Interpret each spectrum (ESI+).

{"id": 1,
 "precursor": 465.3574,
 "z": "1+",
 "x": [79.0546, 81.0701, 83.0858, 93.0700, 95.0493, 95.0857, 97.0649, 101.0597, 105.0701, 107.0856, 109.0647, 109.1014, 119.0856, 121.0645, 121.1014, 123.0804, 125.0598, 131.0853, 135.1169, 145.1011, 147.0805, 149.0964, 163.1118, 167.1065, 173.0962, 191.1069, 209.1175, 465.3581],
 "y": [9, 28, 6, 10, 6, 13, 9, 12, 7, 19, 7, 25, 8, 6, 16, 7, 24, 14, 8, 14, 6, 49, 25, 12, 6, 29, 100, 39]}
Best ion formula, uncertain: C28H49O5+. A better scan would help confirm this. RT 480 s.
Peak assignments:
79.0546 C6H7+
81.0701 C6H9+
83.0858 C6H11+
93.0700 C7H9+
95.0493 C6H7O+
95.0857 C7H11+
97.0649 C6H9O+
101.0597 C5H9O2+
105.0701 C8H9+
107.0856 C8H11+
109.0647 C7H9O+
109.1014 C8H13+
119.0856 C9H11+
121.0645 C8H9O+
125.0598 C7H9O2+
131.0853 C10H11+
135.1169 C10H15+
147.0805 C10H11O+
163.1118 C11H15O+
167.1065 C10H15O2+
173.0962 C12H13O+
191.1069 C12H15O2+
209.1175 C12H17O3+
465.3581 C28H49O5+ precursor

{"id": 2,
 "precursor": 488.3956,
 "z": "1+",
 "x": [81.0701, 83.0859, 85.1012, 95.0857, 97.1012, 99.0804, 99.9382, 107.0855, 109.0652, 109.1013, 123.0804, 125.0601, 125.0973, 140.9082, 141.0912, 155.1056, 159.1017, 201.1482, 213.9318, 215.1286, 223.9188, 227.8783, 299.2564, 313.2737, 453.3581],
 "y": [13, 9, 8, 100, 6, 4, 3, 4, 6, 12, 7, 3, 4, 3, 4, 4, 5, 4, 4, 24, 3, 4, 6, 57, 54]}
Best ion formula, uncertain: C27H54NO6+. RT 476 s.
Peak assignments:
81.0701 C6H9+
83.0859 C6H11+
85.1012 C6H13+
95.0857 C7H11+
97.1012 C7H13+
109.0652 C7H9O+
109.1013 C8H13+
159.1017 C8H15O3+
201.1482 C11H21O3+
215.1286 C11H19O4+
313.2737 C19H37O3+
453.3581 C27H49O5+ loss of H2O + NH3

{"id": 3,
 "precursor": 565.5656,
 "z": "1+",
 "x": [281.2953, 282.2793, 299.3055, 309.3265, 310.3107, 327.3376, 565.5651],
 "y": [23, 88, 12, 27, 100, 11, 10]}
[M+H]+ of C36H72N2O2; probably N-[2-(hexadecanoylamino)ethyl]octadecanamide, CCCCCCCCCCCCCCCCCC(=O)NCCNC(=O)CCCCCCCCCCCCCCC or a near isomer. Likely class: Fatty Acyls. RT 518 s.
Structure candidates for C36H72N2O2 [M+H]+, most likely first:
0.73 N-[2-(hexadecanoylamino)ethyl]octadecanamide, CCCCCCCCCCCCCCCCCC(=O)NCCNC(=O)CCCCCCCCCCCCCCC
0.27 none of these
Peak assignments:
281.2953 C18H37N2+
282.2793 C18H36NO+
299.3055 C18H39N2O+
309.3265 C20H41N2+
310.3107 C20H40NO+
327.3376 C20H43N2O+
565.5651 C36H73N2O2+ precursor

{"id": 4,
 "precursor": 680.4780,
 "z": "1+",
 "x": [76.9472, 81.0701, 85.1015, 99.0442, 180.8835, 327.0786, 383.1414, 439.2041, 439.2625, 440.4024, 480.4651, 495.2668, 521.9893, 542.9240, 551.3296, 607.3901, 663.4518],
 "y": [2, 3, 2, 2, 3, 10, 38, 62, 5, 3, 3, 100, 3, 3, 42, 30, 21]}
[M+NH4]+ of C42H63O4P, probably Tris(2,4-di-tert-butylphenyl)phosphate, CC(C)(C)c1ccc(OP(=O)(Oc2ccc(C(C)(C)C)cc2C(C)(C)C)Oc2ccc(C(C)(C)C)cc2C(C)(C)C)c(C(C)(C)C)c1. Likely class: Organic phosphoric acids and derivatives. RT 523 s.
Structure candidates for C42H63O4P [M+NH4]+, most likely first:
0.83 Tris(2,4-di-tert-butylphenyl)phosphate, CC(C)(C)c1ccc(OP(=O)(Oc2ccc(C(C)(C)C)cc2C(C)(C)C)Oc2ccc(C(C)(C)C)cc2C(C)(C)C)c(C(C)(C)C)c1
0.17 none of these
Peak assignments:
327.0786 C18H16O4P+
383.1414 C22H24O4P+
439.2041 C26H32O4P+
495.2668 C30H40O4P+
551.3296 C34H48O4P+
607.3901 C38H56O4P+ loss of C4H11N
663.4518 C42H64O4P+ loss of NH3

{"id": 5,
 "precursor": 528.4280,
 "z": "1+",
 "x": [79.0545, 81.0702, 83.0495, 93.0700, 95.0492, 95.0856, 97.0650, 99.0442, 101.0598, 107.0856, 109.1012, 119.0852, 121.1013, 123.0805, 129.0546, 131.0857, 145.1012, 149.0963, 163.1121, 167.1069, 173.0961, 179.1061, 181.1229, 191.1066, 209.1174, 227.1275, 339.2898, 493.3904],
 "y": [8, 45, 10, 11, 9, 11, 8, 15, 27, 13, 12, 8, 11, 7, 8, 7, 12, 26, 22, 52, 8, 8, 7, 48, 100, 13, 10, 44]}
Likely formula C30H54O6 ([M+NH4]+, ion C30H58NO6+). A better scan would help confirm this. RT 494 s.
Peak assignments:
79.0545 C6H7+
81.0702 C6H9+
83.0495 C5H7O+
93.0700 C7H9+
95.0492 C6H7O+
95.0856 C7H11+
97.0650 C6H9O+
99.0442 C5H7O2+
101.0598 C5H9O2+
107.0856 C8H11+
109.1012 C8H13+
119.0852 C9H11+
129.0546 C6H9O3+
131.0857 C10H11+
163.1121 C11H15O+
167.1069 C10H15O2+
173.0961 C12H13O+
179.1061 C11H15O2+
181.1229 C11H17O2+
191.1066 C12H15O2+
209.1174 C12H17O3+
227.1275 C12H19O4+
339.2898 C21H39O3+
493.3904 C30H53O5+ loss of H2O + NH3

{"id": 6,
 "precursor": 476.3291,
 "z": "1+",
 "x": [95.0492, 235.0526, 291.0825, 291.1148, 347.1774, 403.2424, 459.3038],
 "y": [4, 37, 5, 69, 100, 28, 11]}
Tentatively bis(2,4-ditert-butylphenyl) hydrogen phosphite, CC(C)(C)c1ccc(OP(O)Oc2ccc(C(C)(C)C)cc2C(C)(C)C)c(C(C)(C)C)c1 (C28H43O3P, [M+NH4]+). Likely class: Benzene and substituted derivatives. RT 508 s.
Structure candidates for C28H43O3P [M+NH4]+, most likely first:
0.57 bis(2,4-ditert-butylphenyl) hydrogen phosphite, CC(C)(C)c1ccc(OP(O)Oc2ccc(C(C)(C)C)cc2C(C)(C)C)c(C(C)(C)C)c1
0.43 none of these
Peak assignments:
235.0526 C12H12O3P+
291.1148 C16H20O3P+
347.1774 C20H28O3P+
459.3038 C28H44O3P+ loss of NH3

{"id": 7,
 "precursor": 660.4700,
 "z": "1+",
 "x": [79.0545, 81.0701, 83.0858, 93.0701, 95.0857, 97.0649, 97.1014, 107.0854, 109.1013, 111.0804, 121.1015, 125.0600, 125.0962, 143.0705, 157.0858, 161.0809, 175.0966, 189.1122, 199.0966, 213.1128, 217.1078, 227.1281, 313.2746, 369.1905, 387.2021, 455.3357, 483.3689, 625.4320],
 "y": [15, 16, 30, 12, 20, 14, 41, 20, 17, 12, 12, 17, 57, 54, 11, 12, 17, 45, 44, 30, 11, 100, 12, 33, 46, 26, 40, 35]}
Best ion formula, uncertain: C35H66NO10+. RT 474 s.
Peak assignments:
79.0545 C6H7+
81.0701 C6H9+
83.0858 C6H11+
93.0701 C7H9+
95.0857 C7H11+
97.0649 C6H9O+
97.1014 C7H13+
107.0854 C8H11+
109.1013 C8H13+
111.0804 C7H11O+
125.0600 C7H9O2+
143.0705 C7H11O3+
157.0858 C8H13O3+
161.0809 C7H13O4+
175.0966 C8H15O4+
189.1122 C9H17O4+
199.0966 C10H15O4+
213.1128 C11H17O4+
217.1078 C10H17O5+
227.1281 C12H19O4+
313.2746 C19H37O3+
387.2021 C19H31O8+
455.3357 C26H47O6+
483.3689 C28H51O6+
625.4320 C35H61O9+ loss of H2O + NH3

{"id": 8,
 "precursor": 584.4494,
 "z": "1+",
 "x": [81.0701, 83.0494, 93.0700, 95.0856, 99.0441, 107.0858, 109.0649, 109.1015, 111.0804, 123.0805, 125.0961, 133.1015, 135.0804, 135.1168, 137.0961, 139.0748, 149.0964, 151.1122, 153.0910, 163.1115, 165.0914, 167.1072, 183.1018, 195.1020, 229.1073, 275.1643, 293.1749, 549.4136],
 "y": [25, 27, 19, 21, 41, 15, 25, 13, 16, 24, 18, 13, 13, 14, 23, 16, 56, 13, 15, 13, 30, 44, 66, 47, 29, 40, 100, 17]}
Best ion formula, uncertain: C33H62NO7+. RT 502 s.
Peak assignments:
81.0701 C6H9+
83.0494 C5H7O+
93.0700 C7H9+
95.0856 C7H11+
99.0441 C5H7O2+
107.0858 C8H11+
109.0649 C7H9O+
109.1015 C8H13+
111.0804 C7H11O+
135.1168 C10H15+
137.0961 C9H13O+
139.0748 C8H11O2+
151.1122 C10H15O+
153.0910 C9H13O2+
163.1115 C11H15O+
165.0914 C10H13O2+
167.1072 C10H15O2+
183.1018 C10H15O3+
195.1020 C11H15O3+
229.1073 C11H17O5+
275.1643 C17H23O3+
293.1749 C17H25O4+
549.4136 C33H57O6+ loss of H2O + NH3

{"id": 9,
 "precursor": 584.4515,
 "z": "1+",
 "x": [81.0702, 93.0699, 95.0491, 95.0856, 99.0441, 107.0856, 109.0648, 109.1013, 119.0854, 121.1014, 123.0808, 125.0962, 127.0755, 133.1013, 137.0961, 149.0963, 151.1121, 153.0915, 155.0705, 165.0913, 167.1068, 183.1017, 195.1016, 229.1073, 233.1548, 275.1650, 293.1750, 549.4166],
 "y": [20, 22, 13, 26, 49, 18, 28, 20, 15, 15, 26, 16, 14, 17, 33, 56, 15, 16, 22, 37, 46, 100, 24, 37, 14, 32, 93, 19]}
Best ion formula, uncertain: C33H62NO7+. RT 498 s.
Peak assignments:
81.0702 C6H9+
93.0699 C7H9+
95.0491 C6H7O+
95.0856 C7H11+
99.0441 C5H7O2+
107.0856 C8H11+
109.0648 C7H9O+
109.1013 C8H13+
119.0854 C9H11+
127.0755 C7H11O2+
137.0961 C9H13O+
151.1121 C10H15O+
153.0915 C9H13O2+
155.0705 C8H11O3+
165.0913 C10H13O2+
167.1068 C10H15O2+
183.1017 C10H15O3+
195.1016 C11H15O3+
229.1073 C11H17O5+
233.1548 C15H21O2+
275.1650 C17H23O3+
293.1750 C17H25O4+
549.4166 C33H57O6+ loss of H2O + NH3

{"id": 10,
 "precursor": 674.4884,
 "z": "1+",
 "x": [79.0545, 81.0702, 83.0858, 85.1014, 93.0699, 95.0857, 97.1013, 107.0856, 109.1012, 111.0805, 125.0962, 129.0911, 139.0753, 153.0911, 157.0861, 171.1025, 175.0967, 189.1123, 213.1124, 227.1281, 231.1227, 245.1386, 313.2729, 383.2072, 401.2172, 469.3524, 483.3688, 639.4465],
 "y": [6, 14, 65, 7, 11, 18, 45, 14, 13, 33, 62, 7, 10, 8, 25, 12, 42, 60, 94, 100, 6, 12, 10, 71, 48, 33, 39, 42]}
Best ion formula, uncertain: C36H68NO10+. RT 479 s.
Peak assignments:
79.0545 C6H7+
81.0702 C6H9+
83.0858 C6H11+
85.1014 C6H13+
93.0699 C7H9+
95.0857 C7H11+
97.1013 C7H13+
107.0856 C8H11+
109.1012 C8H13+
111.0805 C7H11O+
129.0911 C7H13O2+
139.0753 C8H11O2+
153.0911 C9H13O2+
157.0861 C8H13O3+
171.1025 C9H15O3+
175.0967 C8H15O4+
189.1123 C9H17O4+
213.1124 C11H17O4+
227.1281 C12H19O4+
231.1227 C11H19O5+
245.1386 C12H21O5+
313.2729 C19H37O3+
401.2172 C20H33O8+
469.3524 C27H49O6+
483.3688 C28H51O6+
639.4465 C36H63O9+ loss of H2O + NH3

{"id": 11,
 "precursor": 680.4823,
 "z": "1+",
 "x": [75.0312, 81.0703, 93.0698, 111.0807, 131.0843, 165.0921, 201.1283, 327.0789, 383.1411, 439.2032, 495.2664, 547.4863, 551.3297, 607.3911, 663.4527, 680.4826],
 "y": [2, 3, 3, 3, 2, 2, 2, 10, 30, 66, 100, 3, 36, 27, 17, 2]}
[M+NH4]+ of C42H63O4P, probably Tris(2,4-di-tert-butylphenyl)phosphate, CC(C)(C)c1ccc(OP(=O)(Oc2ccc(C(C)(C)C)cc2C(C)(C)C)Oc2ccc(C(C)(C)C)cc2C(C)(C)C)c(C(C)(C)C)c1. Likely class: Organic phosphoric acids and derivatives. RT 515 s.
Structure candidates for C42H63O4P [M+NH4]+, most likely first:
0.83 Tris(2,4-di-tert-butylphenyl)phosphate, CC(C)(C)c1ccc(OP(=O)(Oc2ccc(C(C)(C)C)cc2C(C)(C)C)Oc2ccc(C(C)(C)C)cc2C(C)(C)C)c(C(C)(C)C)c1
0.17 none of these
Peak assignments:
327.0789 C18H16O4P+
383.1411 C22H24O4P+
439.2032 C26H32O4P+
495.2664 C30H40O4P+
551.3297 C34H48O4P+
607.3911 C38H56O4P+ loss of C4H11N
663.4527 C42H64O4P+ loss of NH3
680.4826 C42H67NO4P+ precursor

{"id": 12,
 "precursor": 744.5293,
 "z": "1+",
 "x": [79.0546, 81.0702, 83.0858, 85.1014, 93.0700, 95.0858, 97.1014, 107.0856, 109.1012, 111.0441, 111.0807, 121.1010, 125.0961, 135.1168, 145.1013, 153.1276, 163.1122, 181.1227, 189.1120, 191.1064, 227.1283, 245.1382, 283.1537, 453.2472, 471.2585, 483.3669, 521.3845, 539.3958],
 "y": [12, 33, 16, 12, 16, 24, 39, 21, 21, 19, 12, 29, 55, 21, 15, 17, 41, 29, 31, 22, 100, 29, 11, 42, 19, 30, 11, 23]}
Best ion formula, uncertain: C40H74NO11+. RT 483 s.
Peak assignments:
79.0546 C6H7+
81.0702 C6H9+
83.0858 C6H11+
85.1014 C6H13+
93.0700 C7H9+
95.0858 C7H11+
97.1014 C7H13+
107.0856 C8H11+
109.1012 C8H13+
111.0441 C6H7O2+
111.0807 C7H11O+
135.1168 C10H15+
153.1276 C10H17O+
163.1122 C11H15O+
181.1227 C11H17O2+
189.1120 C9H17O4+
191.1064 C12H15O2+
227.1283 C12H19O4+
245.1382 C12H21O5+
283.1537 C15H23O5+
471.2585 C24H39O9+
483.3669 C28H51O6+
521.3845 C31H53O6+
539.3958 C31H55O7+

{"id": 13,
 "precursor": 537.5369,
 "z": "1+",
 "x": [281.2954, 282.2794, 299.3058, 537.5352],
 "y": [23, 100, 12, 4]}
[M+H]+ of C34H68N2O2; probably N-[2-(hexadecanoylamino)ethyl]hexadecanamide, CCCCCCCCCCCCCCCC(=O)NCCNC(=O)CCCCCCCCCCCCCCC or a near isomer. Likely class: Fatty Acyls. RT 524 s.
Structure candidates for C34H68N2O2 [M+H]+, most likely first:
0.73 N-[2-(hexadecanoylamino)ethyl]hexadecanamide, CCCCCCCCCCCCCCCC(=O)NCCNC(=O)CCCCCCCCCCCCCCC
0.04 2-hexyl-N-[2-(2-hexyldecanoylamino)ethyl]decanamide, CCCCCCCCC(CCCCCC)C(=O)NCCNC(=O)C(CCCCCC)CCCCCCCC
0.23 none of these
Peak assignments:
281.2954 C18H37N2+
282.2794 C18H36NO+
299.3058 C18H39N2O+
537.5352 C34H69N2O2+ precursor

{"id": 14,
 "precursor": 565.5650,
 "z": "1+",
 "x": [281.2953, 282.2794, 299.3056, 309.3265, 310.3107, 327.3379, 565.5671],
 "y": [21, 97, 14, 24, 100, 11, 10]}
[M+H]+ of C36H72N2O2; probably N-[2-(hexadecanoylamino)ethyl]octadecanamide, CCCCCCCCCCCCCCCCCC(=O)NCCNC(=O)CCCCCCCCCCCCCCC or a near isomer. Likely class: Fatty Acyls. RT 524 s.
Structure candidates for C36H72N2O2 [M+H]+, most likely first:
0.73 N-[2-(hexadecanoylamino)ethyl]octadecanamide, CCCCCCCCCCCCCCCCCC(=O)NCCNC(=O)CCCCCCCCCCCCCCC
0.27 none of these
Peak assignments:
281.2953 C18H37N2+
282.2794 C18H36NO+
299.3056 C18H39N2O+
309.3265 C20H41N2+
310.3107 C20H40NO+
327.3379 C20H43N2O+
565.5671 C36H73N2O2+ precursor

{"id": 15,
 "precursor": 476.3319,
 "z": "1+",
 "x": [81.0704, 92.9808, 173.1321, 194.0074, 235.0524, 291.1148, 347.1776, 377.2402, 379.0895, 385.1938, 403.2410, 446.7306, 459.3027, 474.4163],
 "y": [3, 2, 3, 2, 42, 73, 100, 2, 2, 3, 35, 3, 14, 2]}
Tentatively bis(2,4-ditert-butylphenyl) hydrogen phosphite, CC(C)(C)c1ccc(OP(O)Oc2ccc(C(C)(C)C)cc2C(C)(C)C)c(C(C)(C)C)c1 (C28H43O3P, [M+NH4]+). Likely class: Benzene and substituted derivatives. RT 506 s.
Structure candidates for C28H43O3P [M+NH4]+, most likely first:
0.56 bis(2,4-ditert-butylphenyl) hydrogen phosphite, CC(C)(C)c1ccc(OP(O)Oc2ccc(C(C)(C)C)cc2C(C)(C)C)c(C(C)(C)C)c1
0.44 none of these
Peak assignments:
235.0524 C12H12O3P+
291.1148 C16H20O3P+
347.1776 C20H28O3P+
403.2410 C24H36O3P+ loss of C4H11N
459.3027 C28H44O3P+ loss of NH3

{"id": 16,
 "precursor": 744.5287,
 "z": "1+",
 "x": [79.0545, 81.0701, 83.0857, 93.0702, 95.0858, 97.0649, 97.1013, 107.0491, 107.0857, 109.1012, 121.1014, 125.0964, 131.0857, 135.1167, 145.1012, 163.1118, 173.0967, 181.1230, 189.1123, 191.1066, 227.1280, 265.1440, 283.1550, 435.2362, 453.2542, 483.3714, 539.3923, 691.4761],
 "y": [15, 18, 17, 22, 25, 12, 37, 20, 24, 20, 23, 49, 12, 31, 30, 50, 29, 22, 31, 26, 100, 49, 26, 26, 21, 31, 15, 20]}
Best ion formula, uncertain: C40H74NO11+. RT 474 s.
Peak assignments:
79.0545 C6H7+
81.0701 C6H9+
83.0857 C6H11+
93.0702 C7H9+
95.0858 C7H11+
97.0649 C6H9O+
97.1013 C7H13+
107.0491 C7H7O+
107.0857 C8H11+
109.1012 C8H13+
131.0857 C10H11+
135.1167 C10H15+
163.1118 C11H15O+
173.0967 C12H13O+
181.1230 C11H17O2+
189.1123 C9H17O4+
191.1066 C12H15O2+
227.1280 C12H19O4+
265.1440 C15H21O4+
283.1550 C15H23O5+
539.3923 C31H55O7+
691.4761 C40H67O9+ loss of 2 H2O + NH3

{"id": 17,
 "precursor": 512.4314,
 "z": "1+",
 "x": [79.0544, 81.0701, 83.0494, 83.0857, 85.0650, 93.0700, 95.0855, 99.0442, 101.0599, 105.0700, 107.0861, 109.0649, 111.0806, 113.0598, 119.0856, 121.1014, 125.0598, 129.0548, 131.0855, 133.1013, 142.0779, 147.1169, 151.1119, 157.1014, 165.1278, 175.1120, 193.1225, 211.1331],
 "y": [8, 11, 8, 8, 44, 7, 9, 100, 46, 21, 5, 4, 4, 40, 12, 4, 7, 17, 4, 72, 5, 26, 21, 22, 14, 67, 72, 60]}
Likely formula C30H54O5 ([M+NH4]+, ion C30H58NO5+). RT 516 s.
Peak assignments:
79.0544 C6H7+
81.0701 C6H9+
83.0494 C5H7O+
83.0857 C6H11+
85.0650 C5H9O+
93.0700 C7H9+
95.0855 C7H11+
99.0442 C5H7O2+
101.0599 C5H9O2+
105.0700 C8H9+
107.0861 C8H11+
113.0598 C6H9O2+
119.0856 C9H11+
125.0598 C7H9O2+
129.0548 C6H9O3+
131.0855 C10H11+
151.1119 C10H15O+
157.1014 C12H13+
165.1278 C11H17O+
175.1120 C12H15O+
193.1225 C12H17O2+
211.1331 C12H19O3+

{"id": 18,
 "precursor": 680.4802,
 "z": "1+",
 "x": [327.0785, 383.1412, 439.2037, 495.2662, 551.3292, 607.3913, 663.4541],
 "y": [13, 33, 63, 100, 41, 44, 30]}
[M+NH4]+ of C42H63O4P, probably Tris(2,4-di-tert-butylphenyl)phosphate, CC(C)(C)c1ccc(OP(=O)(Oc2ccc(C(C)(C)C)cc2C(C)(C)C)Oc2ccc(C(C)(C)C)cc2C(C)(C)C)c(C(C)(C)C)c1. Likely class: Organic phosphoric acids and derivatives. RT 519 s.
Structure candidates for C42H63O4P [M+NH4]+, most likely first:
0.84 Tris(2,4-di-tert-butylphenyl)phosphate, CC(C)(C)c1ccc(OP(=O)(Oc2ccc(C(C)(C)C)cc2C(C)(C)C)Oc2ccc(C(C)(C)C)cc2C(C)(C)C)c(C(C)(C)C)c1
0.16 none of these
Peak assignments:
327.0785 C18H16O4P+
383.1412 C22H24O4P+
439.2037 C26H32O4P+
495.2662 C30H40O4P+
551.3292 C34H48O4P+
607.3913 C38H56O4P+ loss of C4H11N
663.4541 C42H64O4P+ loss of NH3

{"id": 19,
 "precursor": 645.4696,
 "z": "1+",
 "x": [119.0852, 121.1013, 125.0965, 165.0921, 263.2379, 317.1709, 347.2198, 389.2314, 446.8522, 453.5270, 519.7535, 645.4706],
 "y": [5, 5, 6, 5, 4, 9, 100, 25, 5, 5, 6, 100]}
Fragments with one fitting formula: 119.0852 C9H11+. RT 500 s.

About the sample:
MS platform: Q Exactive
Study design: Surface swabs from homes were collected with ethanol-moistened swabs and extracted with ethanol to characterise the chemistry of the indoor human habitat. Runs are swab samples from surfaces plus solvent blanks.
This injection: run type: blank
Dataset: Homechem LCMS data
